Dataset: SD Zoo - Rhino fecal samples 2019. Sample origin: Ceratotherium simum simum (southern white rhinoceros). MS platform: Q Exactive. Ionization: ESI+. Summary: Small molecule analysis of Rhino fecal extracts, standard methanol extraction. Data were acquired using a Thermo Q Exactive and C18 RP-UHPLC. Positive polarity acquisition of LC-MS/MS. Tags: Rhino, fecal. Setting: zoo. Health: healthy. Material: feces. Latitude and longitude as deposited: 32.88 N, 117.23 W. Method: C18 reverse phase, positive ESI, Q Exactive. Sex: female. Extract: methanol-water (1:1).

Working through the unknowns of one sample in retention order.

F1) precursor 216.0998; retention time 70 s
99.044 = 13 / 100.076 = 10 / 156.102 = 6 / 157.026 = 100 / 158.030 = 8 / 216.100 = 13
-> Best ion formula, uncertain: C11H15NNaO2+.
Assigned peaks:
216.100: precursor
157.026: C8H6NaO2+ (C3H9N lost)
156.102: C8H14NO2+ (C3HNa lost)
100.076: C5H10NO+
99.044: C5H7O2+

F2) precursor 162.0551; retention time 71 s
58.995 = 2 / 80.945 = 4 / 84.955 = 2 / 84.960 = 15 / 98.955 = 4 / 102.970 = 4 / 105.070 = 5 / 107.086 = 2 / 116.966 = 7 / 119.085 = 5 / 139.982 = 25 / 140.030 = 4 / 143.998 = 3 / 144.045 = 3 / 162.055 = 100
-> Best ion formula, uncertain: C9H8NO2+. A better scan would help confirm this.

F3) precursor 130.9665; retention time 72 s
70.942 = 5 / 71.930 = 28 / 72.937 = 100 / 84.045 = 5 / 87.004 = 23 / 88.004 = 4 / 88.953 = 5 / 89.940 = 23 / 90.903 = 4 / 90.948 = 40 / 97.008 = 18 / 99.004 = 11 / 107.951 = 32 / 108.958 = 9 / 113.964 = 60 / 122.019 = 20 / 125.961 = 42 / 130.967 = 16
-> Probably not a sample metabolite as such: iron adduct ion, FeC2H5NO2+.

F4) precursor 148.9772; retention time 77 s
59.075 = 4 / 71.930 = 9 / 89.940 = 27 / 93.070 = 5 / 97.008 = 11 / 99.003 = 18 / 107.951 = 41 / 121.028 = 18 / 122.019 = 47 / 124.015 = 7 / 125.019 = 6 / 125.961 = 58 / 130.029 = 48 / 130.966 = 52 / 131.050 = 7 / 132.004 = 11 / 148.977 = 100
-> Likely inorganic or metal-containing ion.

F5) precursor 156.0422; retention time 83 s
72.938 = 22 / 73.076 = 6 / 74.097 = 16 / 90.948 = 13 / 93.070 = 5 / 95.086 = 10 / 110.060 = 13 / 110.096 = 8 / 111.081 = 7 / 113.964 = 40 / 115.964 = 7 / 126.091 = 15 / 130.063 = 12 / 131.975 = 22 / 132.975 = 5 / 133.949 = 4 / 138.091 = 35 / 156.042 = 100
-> Best ion formula, uncertain: C8H7NNaO+. This ion alone may not settle the call. Some main peaks are unassigned, so the spectrum may be mixed.

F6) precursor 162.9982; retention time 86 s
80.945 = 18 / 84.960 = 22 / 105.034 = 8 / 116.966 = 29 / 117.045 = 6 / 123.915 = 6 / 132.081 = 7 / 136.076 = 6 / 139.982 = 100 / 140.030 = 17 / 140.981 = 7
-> Likely inorganic or metal-containing ion.

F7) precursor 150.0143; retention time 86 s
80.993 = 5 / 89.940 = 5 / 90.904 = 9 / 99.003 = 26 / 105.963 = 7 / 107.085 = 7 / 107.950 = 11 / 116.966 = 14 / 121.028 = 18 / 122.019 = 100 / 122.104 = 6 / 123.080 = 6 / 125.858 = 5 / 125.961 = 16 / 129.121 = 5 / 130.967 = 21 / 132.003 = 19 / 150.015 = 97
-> Losses from the precursor: H2O to 132.003, CO to 122.019. No confident formula. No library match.

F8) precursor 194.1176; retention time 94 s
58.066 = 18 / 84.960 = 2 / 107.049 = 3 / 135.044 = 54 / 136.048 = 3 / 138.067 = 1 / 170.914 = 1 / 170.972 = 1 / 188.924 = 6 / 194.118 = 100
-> Tentatively (4-carboxyphenyl)methyl-trimethylazanium, C[N+](C)(C)Cc1ccc(C(=O)O)cc1 (C11H16NO2, [M]+).
Chance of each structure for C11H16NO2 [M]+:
57% (4-carboxyphenyl)methyl-trimethylazanium, C[N+](C)(C)Cc1ccc(C(=O)O)cc1
6% (3-carboxyphenyl)methyl-trimethylazanium, C[N+](C)(C)Cc1cccc(C(=O)O)c1
37% something else
Assigned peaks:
194.118: precursor
135.044: C8H7O2+ (C3H9N lost)
107.049: C7H7O+ (C4H9NO lost)
58.066: C3H8N+

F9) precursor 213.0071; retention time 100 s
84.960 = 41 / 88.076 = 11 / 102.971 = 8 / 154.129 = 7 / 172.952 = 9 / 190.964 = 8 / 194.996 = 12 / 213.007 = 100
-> Likely inorganic or metal-containing ion.

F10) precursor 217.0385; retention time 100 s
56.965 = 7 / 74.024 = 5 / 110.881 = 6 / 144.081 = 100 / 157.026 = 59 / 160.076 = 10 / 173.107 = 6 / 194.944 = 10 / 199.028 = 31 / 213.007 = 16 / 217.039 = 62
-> Losses from the precursor: H2O to 199.028. Fragments with one fitting formula: 74.024 C2H4NO2+. No confident formula. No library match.

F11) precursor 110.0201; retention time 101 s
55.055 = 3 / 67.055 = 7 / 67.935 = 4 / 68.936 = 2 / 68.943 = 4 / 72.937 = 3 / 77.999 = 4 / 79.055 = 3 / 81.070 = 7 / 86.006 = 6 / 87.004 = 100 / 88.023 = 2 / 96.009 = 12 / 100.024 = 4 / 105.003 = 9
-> Probably not a sample metabolite as such: magnesium adduct ion, MgC2H4N3O+. A better scan would help confirm this.

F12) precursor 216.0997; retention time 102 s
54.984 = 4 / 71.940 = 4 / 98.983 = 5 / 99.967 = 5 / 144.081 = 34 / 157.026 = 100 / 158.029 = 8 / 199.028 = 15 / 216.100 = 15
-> Best ion formula, uncertain: C11H15NNaO2+.
Chance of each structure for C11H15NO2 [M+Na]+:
10% 2-phenyl-2-(trimethylazaniumyl)acetate, C[N+](C)(C)C(C(=O)[O-])c1ccccc1
90% something else
Assigned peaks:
216.100: precursor
157.026: C8H6NaO2+ (C3H9N lost)
144.081: C10H10N+ (CH5NaO2 lost)

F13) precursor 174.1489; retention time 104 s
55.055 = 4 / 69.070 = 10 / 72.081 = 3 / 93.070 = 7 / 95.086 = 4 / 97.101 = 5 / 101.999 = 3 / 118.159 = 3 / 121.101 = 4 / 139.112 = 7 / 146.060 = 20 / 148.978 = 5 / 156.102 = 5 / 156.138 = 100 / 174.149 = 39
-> Tentatively 9-aminononanoic acid, NCCCCCCCCC(=O)O (C9H19NO2, [M+H]+).
Chance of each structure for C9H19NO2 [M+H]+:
66% 9-aminononanoic acid, NCCCCCCCCC(=O)O
34% something else
Assigned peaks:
174.149: precursor
156.138: C9H18NO+ (H2O lost)
139.112: C9H15O+ (H2O + NH3 lost)
97.101: C7H13+ (C2H7NO2 lost)
93.070: C7H9+ (C2H11NO2 lost)
69.070: C5H9+

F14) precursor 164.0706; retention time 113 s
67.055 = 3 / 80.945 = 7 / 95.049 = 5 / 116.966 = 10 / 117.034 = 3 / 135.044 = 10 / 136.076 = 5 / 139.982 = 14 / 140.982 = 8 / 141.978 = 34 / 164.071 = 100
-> The ion is C9H10NO2+. A better scan would help confirm this.

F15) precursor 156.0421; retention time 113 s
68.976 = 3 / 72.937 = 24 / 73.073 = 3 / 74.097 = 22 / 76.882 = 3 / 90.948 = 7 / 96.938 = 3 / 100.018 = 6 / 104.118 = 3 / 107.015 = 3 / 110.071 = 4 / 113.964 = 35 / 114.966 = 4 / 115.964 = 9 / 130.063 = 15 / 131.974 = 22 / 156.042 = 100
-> No confident formula. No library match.

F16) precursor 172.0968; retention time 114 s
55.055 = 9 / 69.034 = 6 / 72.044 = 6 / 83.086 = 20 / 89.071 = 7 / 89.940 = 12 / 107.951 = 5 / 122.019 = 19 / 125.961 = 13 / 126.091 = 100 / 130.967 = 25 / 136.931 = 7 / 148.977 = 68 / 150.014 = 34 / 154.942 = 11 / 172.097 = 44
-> Likely formula C8H13NO3 ([M+H]+, ion C8H14NO3+). Some main peaks are unassigned, so the spectrum may be mixed.

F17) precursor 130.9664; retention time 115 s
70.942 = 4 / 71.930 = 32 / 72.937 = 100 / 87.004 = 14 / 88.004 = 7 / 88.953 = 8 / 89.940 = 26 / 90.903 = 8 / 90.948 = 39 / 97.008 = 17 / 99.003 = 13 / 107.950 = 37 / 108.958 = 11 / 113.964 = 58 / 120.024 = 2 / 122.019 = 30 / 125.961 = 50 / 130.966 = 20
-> Probably not a sample metabolite as such: iron adduct ion, FeC2H5NO2+.

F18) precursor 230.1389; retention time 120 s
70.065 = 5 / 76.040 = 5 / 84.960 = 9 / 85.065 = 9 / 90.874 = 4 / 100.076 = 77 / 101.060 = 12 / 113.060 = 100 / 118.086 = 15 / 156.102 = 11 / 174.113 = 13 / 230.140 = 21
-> Likely formula C11H19NO4 ([M+H]+, ion C11H20NO4+).
Chance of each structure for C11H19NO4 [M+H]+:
7% 3-methyl-2-(5-oxohexanoylamino)butanoic acid, CC(=O)CCCC(=O)NC(C(=O)O)C(C)C
3% CC(=CC(=O)NCCCCC(=O)O)CCO (in silico)
90% something else
Assigned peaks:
230.140: precursor
174.113: C8H16NO3+ (C3H4O lost)
156.102: C8H14NO2+ (C3H6O2 lost)
118.086: C5H12NO2+
113.060: C6H9O2+
101.060: C5H9O2+
100.076: C5H10NO+
85.065: C5H9O+
76.040: C2H6NO2+
70.065: C4H8N+

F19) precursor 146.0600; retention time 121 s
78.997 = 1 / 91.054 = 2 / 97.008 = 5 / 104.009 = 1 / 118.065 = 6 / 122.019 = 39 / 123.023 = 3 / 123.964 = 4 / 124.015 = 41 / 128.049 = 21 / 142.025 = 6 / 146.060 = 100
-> The ion is C9H8NO+.

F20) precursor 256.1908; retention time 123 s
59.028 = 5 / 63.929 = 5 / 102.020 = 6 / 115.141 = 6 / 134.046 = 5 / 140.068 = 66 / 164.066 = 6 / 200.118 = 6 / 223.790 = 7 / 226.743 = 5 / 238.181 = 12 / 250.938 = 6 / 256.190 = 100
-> Best ion formula, uncertain: C14H26NO3+. A better scan would help confirm this.

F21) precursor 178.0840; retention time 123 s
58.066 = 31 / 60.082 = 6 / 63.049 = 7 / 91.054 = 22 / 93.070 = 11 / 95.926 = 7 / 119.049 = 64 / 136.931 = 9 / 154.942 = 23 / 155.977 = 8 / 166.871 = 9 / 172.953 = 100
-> Best ion formula, uncertain: C8H13NNaO2+.
Assigned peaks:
119.049: C8H7O+ (H6NNaO lost)
93.070: C7H9+ (CH4NNaO2 lost)
91.054: C7H7+ (CH6NNaO2 lost)
58.066: C3H8N+

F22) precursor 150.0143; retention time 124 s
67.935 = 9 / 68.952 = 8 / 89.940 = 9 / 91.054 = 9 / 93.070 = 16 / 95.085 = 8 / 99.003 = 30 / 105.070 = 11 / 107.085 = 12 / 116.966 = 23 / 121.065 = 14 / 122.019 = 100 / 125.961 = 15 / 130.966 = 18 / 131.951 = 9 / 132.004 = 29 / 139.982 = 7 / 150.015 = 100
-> Losses from the precursor: H2O to 132.004, CO to 122.019. No confident formula. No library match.

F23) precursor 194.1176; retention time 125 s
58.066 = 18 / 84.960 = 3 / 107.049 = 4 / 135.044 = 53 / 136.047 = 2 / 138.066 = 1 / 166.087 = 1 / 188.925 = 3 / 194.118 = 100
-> Tentatively (4-carboxyphenyl)methyl-trimethylazanium, C[N+](C)(C)Cc1ccc(C(=O)O)cc1 (C11H16NO2, [M]+).
Chance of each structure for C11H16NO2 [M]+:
57% (4-carboxyphenyl)methyl-trimethylazanium, C[N+](C)(C)Cc1ccc(C(=O)O)cc1
6% (3-carboxyphenyl)methyl-trimethylazanium, C[N+](C)(C)Cc1cccc(C(=O)O)c1
37% something else
Assigned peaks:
194.118: precursor
135.044: C8H7O2+ (C3H9N lost)
107.049: C7H7O+ (C4H9NO lost)
58.066: C3H8N+

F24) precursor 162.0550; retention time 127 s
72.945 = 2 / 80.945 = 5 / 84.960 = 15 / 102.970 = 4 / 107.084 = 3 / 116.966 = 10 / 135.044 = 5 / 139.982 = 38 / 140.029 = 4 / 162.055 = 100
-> Probably not a sample metabolite as such: magnesium adduct ion, MgC3H12N3OS+.

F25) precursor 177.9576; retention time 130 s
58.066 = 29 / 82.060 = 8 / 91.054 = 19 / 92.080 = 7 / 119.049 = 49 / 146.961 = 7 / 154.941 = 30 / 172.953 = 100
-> Likely inorganic or metal-containing ion. A better scan would help confirm this.
